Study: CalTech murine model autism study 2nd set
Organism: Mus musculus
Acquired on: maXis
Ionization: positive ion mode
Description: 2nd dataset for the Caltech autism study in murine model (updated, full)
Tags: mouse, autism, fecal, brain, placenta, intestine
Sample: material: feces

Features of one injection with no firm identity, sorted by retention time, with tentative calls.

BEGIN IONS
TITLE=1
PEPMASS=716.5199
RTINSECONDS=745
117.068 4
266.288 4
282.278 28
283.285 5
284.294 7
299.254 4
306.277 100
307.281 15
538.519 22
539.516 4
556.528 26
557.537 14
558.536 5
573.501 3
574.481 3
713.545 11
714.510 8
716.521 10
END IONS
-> [M+H]+ of C39H74NO8P; a weak lead is LNAPE 16:0/N-18:2, CCCCCC=CCC=CCCCCCCCC(=O)NCCOP(=O)(O)OCC(O)COC(=O)CCCCCCCCCCCCCCC or something close to it. Estimated probability 0.65.
Peaks: 716.521: C39H75NO8P+ precursor; 556.528: C34H70NO4+; 538.519: C34H68NO3+; 306.277: C20H36NO+; 284.294: C18H38NO+; 282.278: C18H36NO+; 117.068: C9H9+
Possible structures for C39H74NO8P [M+H]+ (probability): LNAPE 16:0/N-18:2, CCCCCC=CCC=CCCCCCCCC(=O)NCCOP(=O)(O)OCC(O)COC(=O)CCCCCCCCCCCCCCC: 14%; CCCCCC=CCC=CCCCCCCCC(=O)NCCOP(=O)(O)OCC(COCCCCCCCCCCCCCC)OC(C)=O: 11%; CCCCCC=CCC=CCCCCCCCC(=O)NCCOP(=O)(O)OCC(COCCCCCCCCCCC(C)C)OC(=O)CC: 9%; not listed: 66%

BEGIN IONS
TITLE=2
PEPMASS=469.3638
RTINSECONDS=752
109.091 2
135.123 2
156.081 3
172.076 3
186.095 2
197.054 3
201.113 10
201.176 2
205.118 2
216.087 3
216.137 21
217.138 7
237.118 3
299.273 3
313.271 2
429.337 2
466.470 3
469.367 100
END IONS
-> By mass alone: 156.081 C11H10N+. No formula scored well. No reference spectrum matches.

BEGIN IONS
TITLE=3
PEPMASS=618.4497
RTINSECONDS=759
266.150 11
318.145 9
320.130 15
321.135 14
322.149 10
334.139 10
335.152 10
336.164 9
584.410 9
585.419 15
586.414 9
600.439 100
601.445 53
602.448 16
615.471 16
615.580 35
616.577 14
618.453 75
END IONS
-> Neutral losses: H2O to 600.439. No formula scored well. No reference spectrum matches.

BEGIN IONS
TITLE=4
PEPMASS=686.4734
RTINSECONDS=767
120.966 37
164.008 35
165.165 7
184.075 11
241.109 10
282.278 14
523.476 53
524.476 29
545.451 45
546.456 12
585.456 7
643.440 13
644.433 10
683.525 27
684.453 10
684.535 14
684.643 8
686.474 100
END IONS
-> Tentative composition C35H70NNaO8P+.

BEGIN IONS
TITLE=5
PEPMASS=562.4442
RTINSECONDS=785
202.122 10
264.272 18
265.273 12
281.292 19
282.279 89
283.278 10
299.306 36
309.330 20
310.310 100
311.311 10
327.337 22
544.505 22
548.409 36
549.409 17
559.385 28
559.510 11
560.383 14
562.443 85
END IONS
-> Tentative composition C32H61NNaO5+. Another ion of the same compound would help confirm this.

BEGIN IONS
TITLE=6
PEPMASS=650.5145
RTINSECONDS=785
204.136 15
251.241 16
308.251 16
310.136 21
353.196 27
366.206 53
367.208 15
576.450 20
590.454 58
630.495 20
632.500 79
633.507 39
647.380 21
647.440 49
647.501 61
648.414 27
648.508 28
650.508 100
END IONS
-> Neutral losses: H2O to 632.500. No formula scored well. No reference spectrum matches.

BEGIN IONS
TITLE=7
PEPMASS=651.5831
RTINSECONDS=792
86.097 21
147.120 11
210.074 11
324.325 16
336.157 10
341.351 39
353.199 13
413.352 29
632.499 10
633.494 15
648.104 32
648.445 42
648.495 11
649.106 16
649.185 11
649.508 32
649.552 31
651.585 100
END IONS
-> By mass alone: 86.097 C5H12N+. No formula scored well. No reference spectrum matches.

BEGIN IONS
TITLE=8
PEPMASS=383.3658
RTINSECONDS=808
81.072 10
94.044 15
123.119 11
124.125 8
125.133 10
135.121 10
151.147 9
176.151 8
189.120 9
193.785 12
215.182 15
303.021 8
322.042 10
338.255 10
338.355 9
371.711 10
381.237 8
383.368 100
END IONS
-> Tentative composition C28H47+. This scan alone may not settle the call.

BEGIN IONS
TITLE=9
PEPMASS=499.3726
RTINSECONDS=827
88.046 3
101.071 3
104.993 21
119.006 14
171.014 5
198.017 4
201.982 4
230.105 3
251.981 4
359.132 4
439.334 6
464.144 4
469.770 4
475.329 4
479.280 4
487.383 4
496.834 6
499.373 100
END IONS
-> By mass alone: 101.071 C4H9N2O+. No formula scored well. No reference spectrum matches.

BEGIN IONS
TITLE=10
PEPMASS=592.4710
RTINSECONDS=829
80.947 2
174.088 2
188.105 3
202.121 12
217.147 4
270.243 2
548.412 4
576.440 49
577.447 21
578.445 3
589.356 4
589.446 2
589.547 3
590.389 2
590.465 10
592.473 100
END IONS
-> Formula candidates: C32H67NO6P+ (58% of fragment height); C39H62NO3+ (53% of fragment height). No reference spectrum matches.

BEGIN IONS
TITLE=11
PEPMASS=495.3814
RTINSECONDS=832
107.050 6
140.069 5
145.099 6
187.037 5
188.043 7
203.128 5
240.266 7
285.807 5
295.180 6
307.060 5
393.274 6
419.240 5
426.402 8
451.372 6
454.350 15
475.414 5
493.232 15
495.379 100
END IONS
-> By mass alone: 107.050 C7H7O+. No formula scored well. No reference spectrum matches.

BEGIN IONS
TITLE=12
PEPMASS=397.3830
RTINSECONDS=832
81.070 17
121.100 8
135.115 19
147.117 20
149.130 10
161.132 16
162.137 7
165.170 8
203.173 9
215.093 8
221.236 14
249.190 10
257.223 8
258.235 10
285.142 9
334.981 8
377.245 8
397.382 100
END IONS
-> By mass alone: 161.132 C12H17+, 147.117 C11H15+, 121.100 C9H13+, 81.070 C6H9+. Formula candidates: C29H49+ (36% of fragment height). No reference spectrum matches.

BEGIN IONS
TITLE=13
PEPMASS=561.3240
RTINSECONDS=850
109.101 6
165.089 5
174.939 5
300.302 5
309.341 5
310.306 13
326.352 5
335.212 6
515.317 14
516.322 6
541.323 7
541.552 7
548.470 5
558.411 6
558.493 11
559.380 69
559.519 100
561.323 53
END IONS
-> Neutral losses: CH2O2 to 515.317. By mass alone: 109.101 C8H13+. No formula scored well. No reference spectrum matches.

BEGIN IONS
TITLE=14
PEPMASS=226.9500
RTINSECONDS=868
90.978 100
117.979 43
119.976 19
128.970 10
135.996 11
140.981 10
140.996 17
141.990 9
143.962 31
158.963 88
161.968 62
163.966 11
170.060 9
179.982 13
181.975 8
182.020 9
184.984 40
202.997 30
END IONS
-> Likely inorganic or metal-containing ion. Estimated probability 0.80.
